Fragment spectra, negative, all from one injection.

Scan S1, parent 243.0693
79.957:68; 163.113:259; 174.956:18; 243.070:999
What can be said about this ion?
Ion C11H15O4S-, likely [M-H]- of C11H16O4S; structure open. Estimated probability 0.83.

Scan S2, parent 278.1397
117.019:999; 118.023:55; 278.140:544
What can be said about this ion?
Best ion formula, uncertain: C15H20NO4-. Estimated probability 0.83.

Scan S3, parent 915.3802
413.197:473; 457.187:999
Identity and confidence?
Best ion formula, uncertain: C50H59O16-. Estimated probability 0.83.

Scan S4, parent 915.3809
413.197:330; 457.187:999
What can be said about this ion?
Best ion formula, uncertain: C50H59O16-. Estimated probability 0.83.

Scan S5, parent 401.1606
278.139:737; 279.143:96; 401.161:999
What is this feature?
The ion is C22H25O7-. A better scan would help confirm this.

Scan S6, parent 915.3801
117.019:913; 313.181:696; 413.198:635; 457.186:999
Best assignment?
Best ion formula, uncertain: C50H59O16-. Estimated probability 0.84.

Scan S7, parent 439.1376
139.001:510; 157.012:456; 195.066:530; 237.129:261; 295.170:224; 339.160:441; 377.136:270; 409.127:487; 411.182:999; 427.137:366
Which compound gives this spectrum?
Ion C22H24NaO8-, likely [M+Na-2H]- of C22H26O8; structure open. This ion alone may not settle the call. Estimated probability 0.74.

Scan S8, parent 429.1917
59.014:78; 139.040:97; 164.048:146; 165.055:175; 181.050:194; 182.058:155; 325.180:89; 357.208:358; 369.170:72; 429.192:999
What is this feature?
The ion is C24H29O7-. Estimated probability 1.00.
